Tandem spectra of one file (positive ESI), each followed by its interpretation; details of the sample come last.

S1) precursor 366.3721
m/z 88.1129, 1000 [C5H14N+]; 366.3769, 281 [C24H48NO+ (precursor)].
Annotation: Tentative composition C24H48NO+. Retention 326 s.

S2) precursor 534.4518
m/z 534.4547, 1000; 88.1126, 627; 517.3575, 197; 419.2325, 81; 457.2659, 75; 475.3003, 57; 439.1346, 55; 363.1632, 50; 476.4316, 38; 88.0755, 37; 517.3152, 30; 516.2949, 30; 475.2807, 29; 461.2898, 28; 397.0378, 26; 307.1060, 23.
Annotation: Low-mass fragments fit 88.1126 C5H14N+, 88.0755 C4H10NO+. Retention 329 s.

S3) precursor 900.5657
m/z 623.5060, 1000; 900.5642, 230 [C47H83NO13P+ (precursor)]; 883.5377, 194 [C47H80O13P+].
Annotation: Likely formula C47H79O13P ([M+NH4]+, ion C47H83NO13P+). Likely class: Glycerophospholipids. Retention 310 s.

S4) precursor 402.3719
m/z 367.3379, 1000 [C27H43+]; 402.3748, 292 [C27H48NO+ (precursor)]; 342.3673, 170; 385.3400, 88; 135.1143, 56; 341.3688, 52; 147.1154, 48; 203.1814, 47; 161.1317, 47 [C12H17+]; 257.2229, 40; 109.1011, 35; 340.3600, 33; 173.1338, 32; 201.1604, 32; 384.3533, 31.
Annotation: Ion formula C27H48NO+; adduct and structure open. Likely class: Steroids and steroid derivatives. A better scan would help confirm this. Retention 321 s.

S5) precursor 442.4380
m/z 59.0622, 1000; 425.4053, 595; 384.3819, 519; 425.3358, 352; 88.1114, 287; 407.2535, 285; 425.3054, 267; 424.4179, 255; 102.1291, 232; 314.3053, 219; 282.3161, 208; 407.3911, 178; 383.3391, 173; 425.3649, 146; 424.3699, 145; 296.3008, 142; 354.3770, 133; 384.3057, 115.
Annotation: Low-mass fragments fit 88.1114 C5H14N+. Retention 310 s.

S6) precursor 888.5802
m/z 389.3060, 1000 [C25H41O3+]; 888.5805, 747 [C50H83NO10P+ (precursor)]; 385.2755, 674 [C25H37O3+]; 871.5513, 458 [C50H80O10P+]; 853.5397, 177 [C50H78O9P+]; 387.2942, 55; 611.5191, 38; 699.5264, 32.
Annotation: Tentative composition C50H83NO10P+. Retention 309 s.

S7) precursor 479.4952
m/z 479.4951, 1000 [C31H63N2O+ (precursor)]; 88.1122, 110 [C5H14N+]; 140.1445, 53 [C9H18N+]; 89.1155, 29; 421.4114, 27; 58.0678, 22; 390.3754, 9; 405.4188, 7 [C27H53N2+]; 59.0614, 5 [C2H7N2+].
Annotation: Tentative composition C31H63N2O+. Retention 316 s.

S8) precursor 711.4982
m/z 652.4703, 1000 [C41H64O6+•]; 528.4752, 565.
Annotation: Tentative composition C42H67N2O7+. This ion alone may not settle the call. Retention 327 s.

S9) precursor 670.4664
m/z 653.4420, 1000 [C40H61O7+]; 670.4731, 791 [C40H64NO7+ (precursor)]; 533.3845, 226 [C32H53O6+]; 119.0844, 153 [C9H11+]; 413.3239, 81 [C24H45O5+]; 515.3724, 77 [C32H51O5+]; 385.2880, 45; 267.2717, 41.
Annotation: Likely formula C40H60O7 ([M+NH4]+, ion C40H64NO7+). Retention 326 s.
Possible structures for C40H60O7 [M+NH4]+ (probability): CCCCCCCCCCCCCCCCCC(=O)OCC(O)C1OC(c2ccc(C)cc2)OC2COC(c3ccc(C)cc3)OC21 0.30; CCCCCCCCCCCCCCCCCC(=O)OCC(O)C1OC(c2ccc(C)c(C)c2)OC2COC(c3ccccc3)OC21 (in silico) 0.03; CCCCCCCCCCCCCCCC(=O)OCC(O)C1OC(c2ccc(CC)cc2)OC2COC(c3ccc(CC)cc3)OC21 (in silico) 0.03; not listed 0.64

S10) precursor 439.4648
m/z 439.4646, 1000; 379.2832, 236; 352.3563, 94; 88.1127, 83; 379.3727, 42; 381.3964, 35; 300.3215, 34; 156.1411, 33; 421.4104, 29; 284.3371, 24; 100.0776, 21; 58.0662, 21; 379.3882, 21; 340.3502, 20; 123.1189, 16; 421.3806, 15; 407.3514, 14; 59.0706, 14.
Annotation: Ion formula C28H59N2O+; adduct and structure open. A better scan would help confirm this. Retention 313 s.

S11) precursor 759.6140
m/z 701.5626, 1000 [C42H79NaO4P+]; 312.3632, 939 [C21H46N+]; 313.3660, 794; 184.0718, 386; 574.4889, 232; 701.6107, 91; 368.3737, 86; 575.5165, 75; 574.5123, 41; 618.4791, 39; 683.5441, 31.
Annotation: Tentative composition C44H85N2NaO4P+. A better scan would help confirm this. Retention 319 s.

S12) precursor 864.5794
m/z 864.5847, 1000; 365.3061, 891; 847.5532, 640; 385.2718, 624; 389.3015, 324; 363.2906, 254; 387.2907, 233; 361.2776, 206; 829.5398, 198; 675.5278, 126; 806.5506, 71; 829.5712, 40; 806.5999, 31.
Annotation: Losses from the precursor: NH3 to 847.5532, H2O + NH3 to 829.5398. Retention 314 s.

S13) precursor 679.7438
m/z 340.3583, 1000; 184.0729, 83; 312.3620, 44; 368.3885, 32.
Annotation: Formula candidates: C45H95N2O+ 0.11. Retention 319 s.

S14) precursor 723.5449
m/z 723.5436, 1000 [C39H77N2NaO6P+ (precursor)]; 664.4688, 245 [C36H68NNaO6P+]; 540.4767, 158.
Annotation: Likely formula C39H77N2O6P ([M+Na]+, ion C39H77N2NaO6P+). Likely class: Sphingolipids. Retention 319 s.

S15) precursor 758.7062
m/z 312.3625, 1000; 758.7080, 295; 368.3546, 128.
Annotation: Formula candidates: C49H92NO4+ 0.61. If C49H92NO4+: fragment formulas: 368.3546 C23H46NO2+, 312.3625 C21H46N+. Retention 327 s.

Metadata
Species: Mus musculus
Study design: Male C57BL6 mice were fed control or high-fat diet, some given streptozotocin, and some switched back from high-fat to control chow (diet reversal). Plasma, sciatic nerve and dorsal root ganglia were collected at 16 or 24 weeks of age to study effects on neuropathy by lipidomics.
Treatment: high-fat diet plus streptozotocin
Time: 24 weeks of age
Material: dorsal root ganglia
Strain: C57BL/6
Title: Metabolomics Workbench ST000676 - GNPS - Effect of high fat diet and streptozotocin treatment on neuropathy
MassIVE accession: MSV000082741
